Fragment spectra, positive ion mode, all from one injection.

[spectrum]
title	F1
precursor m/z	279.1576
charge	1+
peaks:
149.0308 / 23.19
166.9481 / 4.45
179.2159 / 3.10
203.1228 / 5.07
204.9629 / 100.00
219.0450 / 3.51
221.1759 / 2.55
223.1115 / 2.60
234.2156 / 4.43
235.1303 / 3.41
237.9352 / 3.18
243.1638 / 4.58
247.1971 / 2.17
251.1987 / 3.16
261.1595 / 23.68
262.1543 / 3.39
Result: Composition C16H23O4+; not identified further. A better scan would help confirm this. Much of the strong signal is not assigned to this ion. Eluted at 4.5 min.

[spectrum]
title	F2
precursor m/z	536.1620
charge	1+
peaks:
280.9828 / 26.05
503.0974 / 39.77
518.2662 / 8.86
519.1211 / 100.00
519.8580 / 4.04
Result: Likely siloxane background ion. A better scan would help confirm this. Eluted at 4.4 min.

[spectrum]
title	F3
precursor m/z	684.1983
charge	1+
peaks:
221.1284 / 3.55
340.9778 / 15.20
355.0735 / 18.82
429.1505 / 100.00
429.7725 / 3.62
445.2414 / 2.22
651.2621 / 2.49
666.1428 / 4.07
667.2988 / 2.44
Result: Likely siloxane background ion. A better scan would help confirm this. Eluted at 3.9 min.

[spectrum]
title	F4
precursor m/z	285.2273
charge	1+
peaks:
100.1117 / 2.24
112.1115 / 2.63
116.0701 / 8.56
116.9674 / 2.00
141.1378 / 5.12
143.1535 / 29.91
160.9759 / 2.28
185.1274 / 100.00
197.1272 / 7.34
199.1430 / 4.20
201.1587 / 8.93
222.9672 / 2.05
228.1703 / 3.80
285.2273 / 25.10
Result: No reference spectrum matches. Ranked ion formulas (unconfirmed): C14H29N4O2+ (score 0.23, explains 83%). Low-mass fragments fit 143.1535 C8H19N2+, 141.1378 C8H17N2+, 116.0701 C5H10NO2+. Eluted at 4.3 min.

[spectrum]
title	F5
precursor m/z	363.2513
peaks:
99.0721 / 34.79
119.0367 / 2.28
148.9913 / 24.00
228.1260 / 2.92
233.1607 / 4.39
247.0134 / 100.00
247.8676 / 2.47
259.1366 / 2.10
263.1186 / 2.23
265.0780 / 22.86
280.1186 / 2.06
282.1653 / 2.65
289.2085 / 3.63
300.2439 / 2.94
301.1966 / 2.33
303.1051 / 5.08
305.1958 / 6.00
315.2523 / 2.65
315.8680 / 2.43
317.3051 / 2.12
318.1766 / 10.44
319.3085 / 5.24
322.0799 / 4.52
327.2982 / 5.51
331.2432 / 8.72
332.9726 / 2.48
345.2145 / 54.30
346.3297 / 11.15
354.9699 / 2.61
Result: Best ion formula, uncertain: C22H35O4+. A better scan would help confirm this. Much of the strong signal is not assigned to this ion. Eluted at 4.2 min.

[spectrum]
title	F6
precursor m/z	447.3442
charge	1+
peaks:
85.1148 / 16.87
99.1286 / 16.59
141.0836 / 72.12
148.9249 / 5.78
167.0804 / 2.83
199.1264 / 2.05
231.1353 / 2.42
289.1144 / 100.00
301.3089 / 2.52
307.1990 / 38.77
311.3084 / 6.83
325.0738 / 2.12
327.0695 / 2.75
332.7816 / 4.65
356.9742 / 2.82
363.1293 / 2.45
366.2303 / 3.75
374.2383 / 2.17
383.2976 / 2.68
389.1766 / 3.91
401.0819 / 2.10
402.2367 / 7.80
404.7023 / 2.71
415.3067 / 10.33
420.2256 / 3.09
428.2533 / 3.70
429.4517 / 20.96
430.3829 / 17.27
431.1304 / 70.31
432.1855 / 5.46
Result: Best ion formula, uncertain: C28H47O4+. A better scan would help confirm this. Much of the strong signal is not assigned to this ion. Eluted at 3.9 min.

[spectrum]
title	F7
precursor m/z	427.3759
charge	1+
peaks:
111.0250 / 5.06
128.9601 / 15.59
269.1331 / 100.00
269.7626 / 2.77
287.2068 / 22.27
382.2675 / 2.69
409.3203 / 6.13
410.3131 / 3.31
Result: Composition C26H51O4+; not identified further. A better scan would help confirm this. Much of the strong signal is not assigned to this ion. Eluted at 4.3 min.

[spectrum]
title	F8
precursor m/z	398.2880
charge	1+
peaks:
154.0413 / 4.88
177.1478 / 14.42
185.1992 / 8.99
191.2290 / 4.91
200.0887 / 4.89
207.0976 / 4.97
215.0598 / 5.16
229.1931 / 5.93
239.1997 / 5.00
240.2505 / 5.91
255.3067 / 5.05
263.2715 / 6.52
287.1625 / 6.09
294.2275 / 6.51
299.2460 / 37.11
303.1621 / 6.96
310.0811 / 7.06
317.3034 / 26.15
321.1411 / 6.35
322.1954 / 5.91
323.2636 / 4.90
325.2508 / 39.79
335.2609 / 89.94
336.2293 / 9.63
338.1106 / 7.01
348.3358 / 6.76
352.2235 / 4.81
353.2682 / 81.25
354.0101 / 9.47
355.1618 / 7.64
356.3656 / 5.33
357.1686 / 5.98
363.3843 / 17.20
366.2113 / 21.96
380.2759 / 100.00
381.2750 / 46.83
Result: Best ion formula, uncertain: C22H40NO5+. Eluted at 4.1 min.

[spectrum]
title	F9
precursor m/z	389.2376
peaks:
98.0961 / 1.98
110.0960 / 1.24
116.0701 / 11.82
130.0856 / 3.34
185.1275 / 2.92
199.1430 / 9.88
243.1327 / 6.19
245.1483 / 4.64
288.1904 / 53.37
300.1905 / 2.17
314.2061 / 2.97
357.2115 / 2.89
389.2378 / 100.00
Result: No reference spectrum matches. Ranked ion formulas (unconfirmed): C17H33N4O6+ (score 0.26, explains 100%). Low-mass fragments fit 130.0856 C6H12NO2+, 116.0701 C5H10NO2+. Eluted at 4.0 min.

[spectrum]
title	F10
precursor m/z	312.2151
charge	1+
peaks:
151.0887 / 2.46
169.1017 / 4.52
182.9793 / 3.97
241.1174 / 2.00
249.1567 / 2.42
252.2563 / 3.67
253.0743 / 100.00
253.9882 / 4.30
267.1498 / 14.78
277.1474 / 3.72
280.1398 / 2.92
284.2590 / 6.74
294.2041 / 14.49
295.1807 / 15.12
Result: Best ion formula, uncertain: C17H30NO4+. Much of the strong signal is not assigned to this ion. Eluted at 4.7 min.

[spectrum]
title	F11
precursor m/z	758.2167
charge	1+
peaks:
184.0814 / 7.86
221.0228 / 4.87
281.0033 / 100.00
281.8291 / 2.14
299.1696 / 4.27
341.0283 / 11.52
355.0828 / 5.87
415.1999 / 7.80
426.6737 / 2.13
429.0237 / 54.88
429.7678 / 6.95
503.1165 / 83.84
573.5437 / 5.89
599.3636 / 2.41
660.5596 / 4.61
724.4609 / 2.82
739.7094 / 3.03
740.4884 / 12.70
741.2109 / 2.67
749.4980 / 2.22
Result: Likely siloxane background ion. A better scan would help confirm this. Eluted at 4.4 min.

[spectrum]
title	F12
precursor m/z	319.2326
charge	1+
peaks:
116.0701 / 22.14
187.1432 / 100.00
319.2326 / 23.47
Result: C14H31N4O4+; most likely C14H30N4O4 as [M+H]+. No structure assigned. Eluted at 4.0 min.
Peak assignments: 116.0701 = C5H10NO2+; 187.1432 = C9H19N2O2+; 319.2326 = precursor
Chance of each structure for C14H30N4O4 [M+H]+: 20% COC(=O)NCCCNCCCCNCCCNC(=O)OC (in silico); 80% other

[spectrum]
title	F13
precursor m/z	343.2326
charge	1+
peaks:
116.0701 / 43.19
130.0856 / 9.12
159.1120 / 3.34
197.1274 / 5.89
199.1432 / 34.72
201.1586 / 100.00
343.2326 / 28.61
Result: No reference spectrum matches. Ranked ion formulas (unconfirmed): C16H31N4O4+ (score 0.19, explains 100%). Low-mass fragments fit 130.0856 C6H12NO2+, 116.0701 C5H10NO2+. Eluted at 4.1 min.

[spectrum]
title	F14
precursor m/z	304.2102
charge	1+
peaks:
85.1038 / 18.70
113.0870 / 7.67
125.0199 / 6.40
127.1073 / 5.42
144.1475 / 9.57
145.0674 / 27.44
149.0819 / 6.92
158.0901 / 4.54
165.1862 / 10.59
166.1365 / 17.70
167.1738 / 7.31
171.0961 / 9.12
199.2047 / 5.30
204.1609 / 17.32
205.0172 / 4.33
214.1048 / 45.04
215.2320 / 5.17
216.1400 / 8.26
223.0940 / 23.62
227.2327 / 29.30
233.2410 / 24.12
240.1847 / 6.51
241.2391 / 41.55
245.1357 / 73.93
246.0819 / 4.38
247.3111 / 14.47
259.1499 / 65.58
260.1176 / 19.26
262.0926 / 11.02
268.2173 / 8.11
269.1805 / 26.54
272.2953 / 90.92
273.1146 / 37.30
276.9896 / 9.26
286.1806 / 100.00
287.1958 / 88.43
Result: Composition C15H30NO5+; not identified further. A better scan would help confirm this. Much of the strong signal is not assigned to this ion. Eluted at 3.9 min.

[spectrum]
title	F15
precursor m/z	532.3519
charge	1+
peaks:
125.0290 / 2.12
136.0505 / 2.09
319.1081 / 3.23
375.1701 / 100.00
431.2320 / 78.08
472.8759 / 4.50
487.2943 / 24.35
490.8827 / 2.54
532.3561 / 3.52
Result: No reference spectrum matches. Ranked ion formulas (unconfirmed): C31H51NO4P+ (score 0.35, explains 65%). Precursor loses C2H7N to 487.2943. Eluted at 4.2 min.

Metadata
Organism: Mus musculus
Instrument: LTQ Orbitrap Velos Pro
Time: 1 days
Method: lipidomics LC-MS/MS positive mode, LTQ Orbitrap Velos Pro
Material: lung
Dataset: Mouse lung lipidomics response to a wild type infectious clone of H7N9 Influenza virus and mutants
Keywords: omics, lipidomics, H7N9
Accession: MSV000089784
